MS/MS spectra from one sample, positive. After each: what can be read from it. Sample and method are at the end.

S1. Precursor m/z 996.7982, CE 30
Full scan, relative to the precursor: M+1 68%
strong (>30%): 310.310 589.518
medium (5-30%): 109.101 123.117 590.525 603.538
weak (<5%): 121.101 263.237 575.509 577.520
[M+H]+ of C58H110NO9P; a weak lead is CCCCCC=CCC=CCCCCCCCC(=O)OC(COC(=O)CCCCCCCCCCCCCCCC)COP(=O)(O)OCCNC(=O)CCCCCCCCCCCCCCCCC or something close to it. Likely class: Glycerophospholipids. Observed at 19.6 min.
Structure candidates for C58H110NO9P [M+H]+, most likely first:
  CCCCCC=CCC=CCCCCCCCC(=O)OC(COC(=O)CCCCCCCCCCCCCCCC)COP(=O)(O)OCCNC(=O)CCCCCCCCCCCCCCCCC: 19%
  CCCCCC=CCC=CCCCCCCCC(=O)OCC(COP(=O)(O)OCCNC(=O)CCCCCCCCCCCCCCCCC)OC(=O)CCCCCCCCCCCCCCCC: 13%
  not listed: 68%

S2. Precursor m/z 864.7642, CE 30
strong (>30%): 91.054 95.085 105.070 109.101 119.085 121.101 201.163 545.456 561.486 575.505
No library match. No formula scored well. Low-mass fragments fit 121.101 C9H13+, 119.085 C9H11+, 109.101 C8H13+, 105.070 C8H9+, 95.085 C7H11+, 91.054 C7H7+. Possible markers: 91.054 (benzyl or tropylium). The spectrum may be mixed. Observed at 19.7 min.

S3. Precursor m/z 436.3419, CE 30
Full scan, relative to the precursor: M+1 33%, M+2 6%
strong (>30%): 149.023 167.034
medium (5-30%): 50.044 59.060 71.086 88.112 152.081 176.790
C26H46NO4+; most likely C26H42O4 as [M+NH4]+. No structure assigned. Likely class: Benzene and substituted derivatives. Observed at 19.7 min.
Structure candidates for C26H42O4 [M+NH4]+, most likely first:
  Dinonyl phthalate, CCCCCCCCCOC(=O)c1ccccc1C(=O)OCCCCCCCCC: 11%
  Octyl decyl phthalate, CCCCCCCCCCOC(=O)c1ccccc1C(=O)OCCCCCCCC: 5%
  1-O-heptyl 2-O-undecyl benzene-1,2-dicarboxylate, CCCCCCCCCCCOC(=O)c1ccccc1C(=O)OCCCCCCC: 4%
  bis(2-ethylheptyl) benzene-1,2-dicarboxylate, CCCCCC(CC)COC(=O)c1ccccc1C(=O)OCC(CC)CCCCC: 3%
  not listed: 77%

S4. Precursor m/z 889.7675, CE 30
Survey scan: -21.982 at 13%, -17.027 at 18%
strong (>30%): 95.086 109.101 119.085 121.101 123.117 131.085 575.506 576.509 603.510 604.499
Tentative composition C55H102NO7+. What was isolated is the M+1 isotope of that ion. Observed at 19.7 min.

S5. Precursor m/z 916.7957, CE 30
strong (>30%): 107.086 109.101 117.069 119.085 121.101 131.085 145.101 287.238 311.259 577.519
Tentative composition C57H106NO7+. Likely class: Glycerolipids. A better scan would help confirm this. The spectrum may be mixed. Observed at 19.6 min.

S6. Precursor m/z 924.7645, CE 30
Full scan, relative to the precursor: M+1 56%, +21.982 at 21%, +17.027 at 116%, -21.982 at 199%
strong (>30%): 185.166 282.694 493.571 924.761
Tentative composition C56H103NNaO7+. This ion alone may not settle the call. Observed at 19.6 min.

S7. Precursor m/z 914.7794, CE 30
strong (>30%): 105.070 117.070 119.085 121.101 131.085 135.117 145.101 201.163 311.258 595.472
Tentative composition C57H104NO7+. Likely class: Glycerolipids. A better scan would help confirm this. The spectrum may be mixed. Observed at 19.7 min.

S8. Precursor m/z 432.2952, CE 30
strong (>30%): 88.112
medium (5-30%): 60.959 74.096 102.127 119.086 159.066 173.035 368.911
Tentative composition C22H42NO7+. The spectrum may be mixed. Observed at 19.6 min.
Structure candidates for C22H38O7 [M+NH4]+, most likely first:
  Ascorbyl palmitate, CCCCCCCCCCCCCCCC(=O)OCC(O)C1OC(=O)C(O)=C1O: 14%
  not listed: 86%

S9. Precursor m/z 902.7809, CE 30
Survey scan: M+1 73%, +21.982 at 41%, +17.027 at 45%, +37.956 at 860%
strong (>30%): 95.085 105.070 109.101 121.101 133.101 184.073 583.473 589.519
medium (5-30%): 119.085 201.164
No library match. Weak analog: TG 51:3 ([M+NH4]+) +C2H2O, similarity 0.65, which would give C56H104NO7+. No formula scored well. Low-mass fragments fit 133.101 C10H13+, 121.101 C9H13+, 119.085 C9H11+, 109.101 C8H13+, 105.070 C8H9+, 95.085 C7H11+. Observed at 19.7 min.

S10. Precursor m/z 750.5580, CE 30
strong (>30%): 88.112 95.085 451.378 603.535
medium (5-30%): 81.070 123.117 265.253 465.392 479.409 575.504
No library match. Formula candidates: C47H77NO4P+, score 0.17. Low-mass fragments fit 123.117 C9H15+, 95.085 C7H11+, 88.112 C5H14N+, 81.070 C6H9+. The spectrum may be mixed. Observed at 19.6 min.

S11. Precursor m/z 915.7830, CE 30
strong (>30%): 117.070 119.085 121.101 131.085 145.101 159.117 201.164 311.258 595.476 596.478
Tentative composition C57H104NO7+. The spectrum may be mixed. Observed at 19.6 min.

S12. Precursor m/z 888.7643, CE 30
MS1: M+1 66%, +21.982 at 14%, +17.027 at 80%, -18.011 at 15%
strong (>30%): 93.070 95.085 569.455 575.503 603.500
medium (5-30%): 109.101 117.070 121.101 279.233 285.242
Tentative composition C55H102NO7+. Observed at 19.7 min.

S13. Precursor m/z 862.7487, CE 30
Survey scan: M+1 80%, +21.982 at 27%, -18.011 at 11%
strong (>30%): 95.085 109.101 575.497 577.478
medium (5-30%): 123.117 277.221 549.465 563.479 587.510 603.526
Tentative composition C53H100NO7+. A better scan would help confirm this. Observed at 19.7 min.

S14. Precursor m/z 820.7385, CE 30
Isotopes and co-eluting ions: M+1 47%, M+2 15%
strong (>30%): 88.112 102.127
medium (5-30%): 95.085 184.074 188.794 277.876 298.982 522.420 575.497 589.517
Tentative composition C51H98NO6+. Observed at 19.6 min.

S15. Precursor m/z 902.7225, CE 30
strong (>30%): 95.085 109.101 119.086 121.101 131.086 135.117 145.102 184.072 583.475 589.518
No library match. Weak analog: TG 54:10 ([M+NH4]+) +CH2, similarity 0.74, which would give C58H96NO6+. No formula scored well. Low-mass fragments fit 135.117 C10H15+, 121.101 C9H13+, 119.086 C9H11+, 109.101 C8H13+, 95.085 C7H11+. The spectrum may be mixed. Observed at 19.6 min.

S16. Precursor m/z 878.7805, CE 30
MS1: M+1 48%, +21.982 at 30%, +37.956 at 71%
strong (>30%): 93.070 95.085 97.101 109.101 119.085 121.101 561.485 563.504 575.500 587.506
Tentative composition C54H104NO7+. Observed at 19.6 min.

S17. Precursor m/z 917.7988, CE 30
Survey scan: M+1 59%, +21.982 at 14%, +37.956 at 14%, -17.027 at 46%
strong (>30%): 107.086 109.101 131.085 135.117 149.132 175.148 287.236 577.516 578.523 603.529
Tentative composition C57H106NO7+. Likely class: Glycerolipids. What was isolated is the M+1 isotope of that ion. Observed at 19.6 min.

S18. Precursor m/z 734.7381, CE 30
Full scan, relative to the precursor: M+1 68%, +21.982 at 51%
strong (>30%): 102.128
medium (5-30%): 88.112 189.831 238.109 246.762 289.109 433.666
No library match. Formula candidates: C48H96NO3+, score 0.65. Low-mass fragments fit 102.128 C6H16N+, 88.112 C5H14N+. Observed at 19.6 min.

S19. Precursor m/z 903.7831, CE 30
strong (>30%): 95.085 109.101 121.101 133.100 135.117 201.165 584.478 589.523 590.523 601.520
Tentative composition C56H104NO7+. What was isolated is the M+1 isotope of that ion. The spectrum may be mixed. Observed at 19.6 min.

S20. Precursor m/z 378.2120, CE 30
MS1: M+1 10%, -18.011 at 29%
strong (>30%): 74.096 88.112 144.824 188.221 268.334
Tentative composition C17H32NO8+. A better scan would help confirm this. Much of the strong signal is not assigned to this ion. Observed at 19.6 min.

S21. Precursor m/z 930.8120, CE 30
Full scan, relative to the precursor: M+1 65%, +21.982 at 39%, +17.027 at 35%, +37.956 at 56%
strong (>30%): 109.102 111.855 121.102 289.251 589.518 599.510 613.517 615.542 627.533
Composition C58H108NO7+; not identified further. A better scan would help confirm this. Observed at 19.6 min.

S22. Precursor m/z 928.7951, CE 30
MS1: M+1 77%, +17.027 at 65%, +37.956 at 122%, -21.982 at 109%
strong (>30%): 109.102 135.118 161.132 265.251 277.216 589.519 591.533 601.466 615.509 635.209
Tentative composition C58H106NO7+. A better scan would help confirm this. Observed at 19.6 min.
Structure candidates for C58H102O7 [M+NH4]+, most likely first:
  CCCCCCCCCCC=CCCCCCCCCCCCC(=O)OCC1OC(OC2CCC3(C)C(=CCC4C3CCC3(C)C(C(C)CCC(C)C(C)C)CCC43)C2)C(O)C(O)C1O: 7%
  CCCCCCCCCCCCCCCCCCCCCCCC(=O)OCC1OC(OC2CCC3(C)C(=CCC4C3CCC3(C)C(C(C)C=CC(C)C(C)C)CCC43)C2)C(O)C(O)C1O: 4%
  CCCCCCCCCCCCCCCCCCCCCCC(=O)OCC1OC(OC2CCC3(C)C(=CCC4C3CCC3(C)C(C(C)C=CC(CC)C(C)C)CCC43)C2)C(O)C(O)C1O: 3%
  not listed: 86%

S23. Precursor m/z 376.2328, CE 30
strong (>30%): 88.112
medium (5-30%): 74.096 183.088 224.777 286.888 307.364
Tentative composition C18H34NO7+. A better scan would help confirm this. The spectrum may be mixed. Observed at 19.6 min.

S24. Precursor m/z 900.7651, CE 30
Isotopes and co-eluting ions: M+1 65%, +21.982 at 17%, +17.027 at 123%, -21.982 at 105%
strong (>30%): 184.073
medium (5-30%): 95.085 277.215 589.519 601.487 615.505
weak (<5%): 109.101 135.117 151.112 161.133
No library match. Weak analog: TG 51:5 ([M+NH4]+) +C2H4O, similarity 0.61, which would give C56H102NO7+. No formula scored well. Low-mass fragments fit 95.085 C7H11+. Observed at 19.7 min.

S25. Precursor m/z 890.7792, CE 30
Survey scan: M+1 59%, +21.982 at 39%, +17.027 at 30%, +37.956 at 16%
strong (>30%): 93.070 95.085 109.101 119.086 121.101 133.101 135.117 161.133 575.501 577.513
Composition C55H104NO7+; not identified further. Likely class: Glycerolipids. A better scan would help confirm this. Observed at 19.7 min.

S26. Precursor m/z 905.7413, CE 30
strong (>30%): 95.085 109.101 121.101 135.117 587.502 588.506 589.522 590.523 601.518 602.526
Tentative composition C58H98NO6+. What was isolated is the M+1 isotope of that ion. The spectrum may be mixed. Observed at 19.6 min.

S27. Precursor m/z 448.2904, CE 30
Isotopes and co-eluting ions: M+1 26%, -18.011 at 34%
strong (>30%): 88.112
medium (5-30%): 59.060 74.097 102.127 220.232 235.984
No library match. No formula scored well. Low-mass fragments fit 102.127 C6H16N+, 88.112 C5H14N+, 74.097 C4H12N+, 59.060 C2H7N2+. Observed at 19.6 min.

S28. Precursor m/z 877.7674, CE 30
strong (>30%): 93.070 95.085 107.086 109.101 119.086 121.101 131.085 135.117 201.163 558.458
Tentative composition C54H102NO7+. The spectrum may be mixed. Observed at 19.6 min.

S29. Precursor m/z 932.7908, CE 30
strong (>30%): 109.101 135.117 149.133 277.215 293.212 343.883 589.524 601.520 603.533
Tentative composition C57H106NO8+. The spectrum may be mixed. Observed at 19.6 min.

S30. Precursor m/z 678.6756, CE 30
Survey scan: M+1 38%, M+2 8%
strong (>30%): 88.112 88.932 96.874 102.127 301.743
Tentative composition C44H88NO3+. Much of the strong signal is not assigned to this ion. Observed at 19.6 min.

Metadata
Species: Caenorhabditis elegans
Instrument: Thermo Orbitrap ID-X Tribrid
Method: positive mode lipidomics, C18
Medium: NGM plates with OP50, 51 mM NaCl
Time: day 1 adult
Material: whole worms (day 1 adults)
Genotype: wild type
Sample: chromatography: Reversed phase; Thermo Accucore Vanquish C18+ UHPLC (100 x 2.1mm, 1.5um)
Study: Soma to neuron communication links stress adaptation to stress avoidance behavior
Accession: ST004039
